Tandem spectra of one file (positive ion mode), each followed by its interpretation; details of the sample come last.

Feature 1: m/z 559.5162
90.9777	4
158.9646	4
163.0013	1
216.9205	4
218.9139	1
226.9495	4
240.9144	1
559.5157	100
Ion formula C34H68N2NaO2+; adduct and structure open. This ion alone may not settle the call. RT = 11.2 min

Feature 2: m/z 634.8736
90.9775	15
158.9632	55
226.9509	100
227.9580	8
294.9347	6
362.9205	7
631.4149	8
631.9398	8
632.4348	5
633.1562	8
Reads as inorganic or metal-containing ion. (p = 0.80). RT = 10.8 min

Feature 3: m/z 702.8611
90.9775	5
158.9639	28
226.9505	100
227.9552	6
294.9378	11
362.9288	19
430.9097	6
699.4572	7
Reads as salt cluster ion (C7H14O21P2Na9+). This scan alone may not settle the call. (p = 0.75). RT = 11.5 min

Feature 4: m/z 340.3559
88.0762	14	C4H10NO+
338.3395	5
340.3560	100	precursor
Likely formula C22H45NO ([M+H]+, ion C22H46NO+). (p = 0.93). RT = 9.5 min.
Ranked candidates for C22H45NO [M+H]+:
4-octadecylmorpholine, CCCCCCCCCCCCCCCCCCN1CCOCC1, p=0.15
N-octadecylbutanamide, CCCCCCCCCCCCCCCCCCNC(=O)CCC, p=0.04
not listed, p=0.81

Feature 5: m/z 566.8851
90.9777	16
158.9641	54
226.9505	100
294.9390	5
Reads as inorganic or metal-containing ion. (p = 0.80). RT = 11.4 min

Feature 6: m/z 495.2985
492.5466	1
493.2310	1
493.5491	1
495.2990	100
Best ion formula, uncertain: C33H39N2O2+. This scan alone may not settle the call. RT = 9.3 min

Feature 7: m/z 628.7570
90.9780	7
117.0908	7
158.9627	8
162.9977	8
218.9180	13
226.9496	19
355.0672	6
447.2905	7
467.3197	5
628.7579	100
Reads as inorganic or metal-containing ion. (p = 0.80). RT = 10.6 min

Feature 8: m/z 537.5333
129.9878	5
162.9955	5
281.2941	20	C18H37N2+
282.2787	100	C18H36NO+
283.2817	22
299.3046	24	C18H39N2O+
300.3073	7
537.5322	5	precursor
[M+H]+ of C34H68N2O2; a weak lead is N-[2-(hexadecanoylamino)ethyl]hexadecanamide, CCCCCCCCCCCCCCCC(=O)NCCNC(=O)CCCCCCCCCCCCCCC or something close to it. Class: Fatty Acyls. (p = 0.67). RT = 11.3 min.
Ranked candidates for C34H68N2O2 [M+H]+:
N-[2-(hexadecanoylamino)ethyl]hexadecanamide, CCCCCCCCCCCCCCCC(=O)NCCNC(=O)CCCCCCCCCCCCCCC, p=0.67
not listed, p=0.33

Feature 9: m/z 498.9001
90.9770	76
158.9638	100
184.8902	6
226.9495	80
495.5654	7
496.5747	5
Reads as salt cluster ion (C7H3O10F6Na6+). (p = 0.96). RT = 10.9 min

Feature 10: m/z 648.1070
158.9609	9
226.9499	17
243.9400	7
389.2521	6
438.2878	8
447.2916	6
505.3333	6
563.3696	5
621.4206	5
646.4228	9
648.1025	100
Reads as inorganic or metal-containing ion. This scan alone may not settle the call. (p = 0.78). RT = 10.9 min

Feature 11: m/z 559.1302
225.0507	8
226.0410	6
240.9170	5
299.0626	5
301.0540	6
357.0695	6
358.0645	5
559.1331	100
Reads as siloxane background ion. This scan alone may not settle the call. (p = 0.93). RT = 8.8 min

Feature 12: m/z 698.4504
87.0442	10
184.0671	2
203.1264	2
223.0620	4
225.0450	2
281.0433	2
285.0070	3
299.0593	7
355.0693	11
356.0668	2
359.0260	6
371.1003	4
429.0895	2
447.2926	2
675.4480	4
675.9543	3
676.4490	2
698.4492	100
Reads as siloxane background ion. (p = 0.95). RT = 9.5 min

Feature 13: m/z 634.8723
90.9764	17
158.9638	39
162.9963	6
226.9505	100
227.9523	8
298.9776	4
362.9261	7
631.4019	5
Reads as inorganic or metal-containing ion. (p = 0.80). RT = 11.4 min

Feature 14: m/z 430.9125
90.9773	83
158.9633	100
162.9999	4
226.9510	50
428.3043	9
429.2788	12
Reads as inorganic or metal-containing ion. (p = 0.80). RT = 11.8 min

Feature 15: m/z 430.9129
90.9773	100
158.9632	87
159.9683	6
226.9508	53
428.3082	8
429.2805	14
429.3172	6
Reads as inorganic or metal-containing ion. (p = 0.80). RT = 11.3 min

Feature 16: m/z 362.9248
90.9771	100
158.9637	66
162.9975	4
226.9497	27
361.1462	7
Reads as inorganic or metal-containing ion. (p = 0.80). RT = 11.8 min

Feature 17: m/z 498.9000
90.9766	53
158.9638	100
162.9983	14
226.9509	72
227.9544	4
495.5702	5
Reads as salt cluster ion (C7H3O10F6Na6+). (p = 0.96). RT = 11.4 min

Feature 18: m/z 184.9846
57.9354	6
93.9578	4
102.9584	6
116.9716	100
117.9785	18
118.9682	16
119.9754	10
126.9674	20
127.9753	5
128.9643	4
Reads as inorganic or metal-containing ion. (p = 0.80). RT = 10.3 min

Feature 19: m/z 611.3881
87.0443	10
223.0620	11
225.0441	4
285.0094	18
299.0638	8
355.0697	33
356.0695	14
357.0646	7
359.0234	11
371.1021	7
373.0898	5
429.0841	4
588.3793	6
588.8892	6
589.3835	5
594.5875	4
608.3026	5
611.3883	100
Reads as siloxane background ion. (p = 0.95). RT = 9.2 min

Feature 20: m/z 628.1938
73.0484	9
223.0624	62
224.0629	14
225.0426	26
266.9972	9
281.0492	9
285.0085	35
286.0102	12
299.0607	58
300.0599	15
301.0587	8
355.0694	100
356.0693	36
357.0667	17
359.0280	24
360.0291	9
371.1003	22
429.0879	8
Reads as siloxane background ion. (p = 0.95). RT = 9.2 min

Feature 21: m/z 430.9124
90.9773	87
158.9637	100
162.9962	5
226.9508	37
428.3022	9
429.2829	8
Reads as inorganic or metal-containing ion. (p = 0.80). RT = 10.8 min

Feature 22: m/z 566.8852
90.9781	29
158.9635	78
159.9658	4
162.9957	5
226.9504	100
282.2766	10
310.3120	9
Reads as inorganic or metal-containing ion. (p = 0.80). RT = 10.8 min

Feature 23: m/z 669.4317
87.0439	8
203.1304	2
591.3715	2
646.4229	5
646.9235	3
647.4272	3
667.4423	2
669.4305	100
Best ion formula, uncertain: C40H61O8+. This scan alone may not settle the call. RT = 9.4 min

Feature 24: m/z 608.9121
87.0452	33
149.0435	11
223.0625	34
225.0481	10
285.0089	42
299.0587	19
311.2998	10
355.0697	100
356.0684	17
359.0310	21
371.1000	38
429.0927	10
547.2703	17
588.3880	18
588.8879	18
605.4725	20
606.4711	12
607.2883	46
Reads as siloxane background ion. This scan alone may not settle the call. (p = 0.92). RT = 9.2 min

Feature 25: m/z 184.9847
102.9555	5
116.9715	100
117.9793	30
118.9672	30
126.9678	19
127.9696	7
Reads as inorganic or metal-containing ion. (p = 0.80). RT = 11.4 min

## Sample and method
Source: Mus musculus
Mass spectrometer: maXis
Preparation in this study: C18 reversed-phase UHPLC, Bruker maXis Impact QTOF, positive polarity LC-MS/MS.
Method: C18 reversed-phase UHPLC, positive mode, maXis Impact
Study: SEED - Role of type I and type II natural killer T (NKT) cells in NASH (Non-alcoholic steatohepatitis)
